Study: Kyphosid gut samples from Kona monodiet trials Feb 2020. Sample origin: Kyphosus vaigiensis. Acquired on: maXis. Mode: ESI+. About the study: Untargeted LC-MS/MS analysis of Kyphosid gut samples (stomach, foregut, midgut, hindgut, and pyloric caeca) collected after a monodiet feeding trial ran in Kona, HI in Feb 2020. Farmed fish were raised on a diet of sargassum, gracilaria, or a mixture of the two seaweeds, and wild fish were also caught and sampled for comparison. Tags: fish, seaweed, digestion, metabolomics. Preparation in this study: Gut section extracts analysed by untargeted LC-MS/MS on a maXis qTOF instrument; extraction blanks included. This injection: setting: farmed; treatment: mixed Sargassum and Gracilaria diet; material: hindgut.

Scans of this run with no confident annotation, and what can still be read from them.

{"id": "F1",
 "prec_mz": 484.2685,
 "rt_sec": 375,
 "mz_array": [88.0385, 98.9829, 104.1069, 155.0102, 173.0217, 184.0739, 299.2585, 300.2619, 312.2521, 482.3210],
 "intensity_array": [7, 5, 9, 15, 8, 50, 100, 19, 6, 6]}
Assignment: A weak lead: LPS 15:0, C21H42NO9P, [M+H]+. Confidence 0.60.
Peaks:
  312.2521: C18H34NO3+
  299.2585: C18H35O3+
  184.0739: C5H15NO4P+
  155.0102: C3H8O5P+
  104.1069: C5H14NO+
  88.0385: C3H6NO2+

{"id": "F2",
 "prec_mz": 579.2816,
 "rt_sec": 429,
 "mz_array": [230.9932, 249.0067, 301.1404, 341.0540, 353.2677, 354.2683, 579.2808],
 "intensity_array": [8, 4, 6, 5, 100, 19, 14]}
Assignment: Probably SQMG 16:0, C25H48O11S, as [M+Na]+. Confidence 0.74.
Peaks:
  579.2808: C25H48NaO11S+ precursor
  353.2677: C21H37O4+
  341.0540: C11H17O10S+
  249.0067: C8H9O7S+

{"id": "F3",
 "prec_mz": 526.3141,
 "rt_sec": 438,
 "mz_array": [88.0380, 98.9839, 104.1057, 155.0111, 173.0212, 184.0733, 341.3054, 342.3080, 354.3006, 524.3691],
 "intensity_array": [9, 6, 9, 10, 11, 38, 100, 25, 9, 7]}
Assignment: A weak lead: LPS 18:0, C24H48NO9P, [M+H]+. Confidence 0.57.
Peaks:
  354.3006: C21H40NO3+
  341.3054: C21H41O3+
  184.0733: C5H15NO4P+
  173.0212: C3H10O6P+
  98.9839: H4O4P+

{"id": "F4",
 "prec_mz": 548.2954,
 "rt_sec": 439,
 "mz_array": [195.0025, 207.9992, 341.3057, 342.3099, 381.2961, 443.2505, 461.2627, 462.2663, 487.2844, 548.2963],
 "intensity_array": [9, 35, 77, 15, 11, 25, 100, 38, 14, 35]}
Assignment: A weak lead: LPS 18:0, C24H48NO9P, [M+Na]+. Confidence 0.60.
Peaks:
  548.2963: C24H48NNaO9P+ precursor
  381.2961: C21H42NaO4+
  341.3057: C21H41O3+
  195.0025: C3H9NaO6P+

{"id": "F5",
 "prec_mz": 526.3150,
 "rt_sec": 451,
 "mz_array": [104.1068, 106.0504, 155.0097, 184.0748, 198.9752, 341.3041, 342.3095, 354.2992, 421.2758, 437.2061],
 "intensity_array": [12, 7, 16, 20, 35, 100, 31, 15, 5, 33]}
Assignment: A weak lead: LPS 18:0, C24H48NO9P, [M+H]+. Confidence 0.52.
Peaks:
  354.2992: C21H40NO3+
  341.3041: C21H41O3+
  184.0748: C12H10NO+
  155.0097: C3H8O5P+
  106.0504: C3H8NO3+
  104.1068: C5H14NO+

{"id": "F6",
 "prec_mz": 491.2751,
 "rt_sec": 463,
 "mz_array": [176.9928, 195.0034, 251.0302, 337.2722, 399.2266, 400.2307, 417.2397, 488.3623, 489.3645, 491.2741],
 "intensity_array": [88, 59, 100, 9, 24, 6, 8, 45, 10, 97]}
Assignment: Ion formula C22H45NaO8P+; adduct and structure open. Confidence 0.98.
Peaks:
  491.2741: C22H45NaO8P+ precursor
  417.2397: C21H38O6P+ (loss of CH7NaO2)
  195.0034: C3H9NaO6P+
  176.9928: C3H7NaO5P+

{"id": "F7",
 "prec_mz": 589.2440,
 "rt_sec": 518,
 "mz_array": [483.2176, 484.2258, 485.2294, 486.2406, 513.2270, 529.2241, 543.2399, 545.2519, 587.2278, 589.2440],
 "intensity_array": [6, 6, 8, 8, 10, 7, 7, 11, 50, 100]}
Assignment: Tentative composition C35H33N4O5+.

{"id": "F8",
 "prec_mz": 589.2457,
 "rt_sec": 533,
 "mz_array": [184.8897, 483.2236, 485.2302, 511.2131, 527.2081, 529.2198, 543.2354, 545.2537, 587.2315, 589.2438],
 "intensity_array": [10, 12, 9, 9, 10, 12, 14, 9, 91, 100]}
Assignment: Tentative composition C35H33N4O5+.

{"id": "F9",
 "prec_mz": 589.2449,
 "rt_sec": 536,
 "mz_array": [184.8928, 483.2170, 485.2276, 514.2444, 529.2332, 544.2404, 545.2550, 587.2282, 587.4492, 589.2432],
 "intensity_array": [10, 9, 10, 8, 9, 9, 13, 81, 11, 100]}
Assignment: Tentative composition C35H33N4O5+. This scan alone may not settle the call.

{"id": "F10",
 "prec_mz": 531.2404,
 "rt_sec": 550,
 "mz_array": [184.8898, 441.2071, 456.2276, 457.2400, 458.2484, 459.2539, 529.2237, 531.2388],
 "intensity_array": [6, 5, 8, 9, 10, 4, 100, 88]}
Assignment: Candidate ion formulas, none certain: C28H34F3N4OS+, score 0.15. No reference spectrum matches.

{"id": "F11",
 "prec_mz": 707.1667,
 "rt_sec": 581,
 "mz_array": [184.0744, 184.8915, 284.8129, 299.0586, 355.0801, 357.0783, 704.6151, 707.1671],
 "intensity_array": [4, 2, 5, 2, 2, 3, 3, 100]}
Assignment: Likely siloxane background ion. This scan alone may not settle the call. Confidence 0.83.

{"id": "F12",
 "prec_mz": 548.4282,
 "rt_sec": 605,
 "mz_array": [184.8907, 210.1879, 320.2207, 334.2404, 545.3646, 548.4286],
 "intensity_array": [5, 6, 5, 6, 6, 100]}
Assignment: Tentative composition C31H59NNaO5+. Another ion of the same compound would help confirm this.

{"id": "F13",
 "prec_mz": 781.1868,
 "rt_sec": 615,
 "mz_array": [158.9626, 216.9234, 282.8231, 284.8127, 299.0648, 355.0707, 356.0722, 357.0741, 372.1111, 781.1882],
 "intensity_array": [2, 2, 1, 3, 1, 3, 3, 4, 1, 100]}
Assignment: Likely siloxane background ion. This scan alone may not settle the call. Confidence 0.93.

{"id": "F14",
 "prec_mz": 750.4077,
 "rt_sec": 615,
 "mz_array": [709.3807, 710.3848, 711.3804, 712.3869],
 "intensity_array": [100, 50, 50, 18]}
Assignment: Candidate ion formulas, none certain: C39H60NO13+, score 0.37. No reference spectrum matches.

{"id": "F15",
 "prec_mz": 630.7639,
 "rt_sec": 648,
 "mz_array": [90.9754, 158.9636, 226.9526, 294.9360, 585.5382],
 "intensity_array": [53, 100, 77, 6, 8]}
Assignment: Likely inorganic or metal-containing ion. Confidence 0.80.
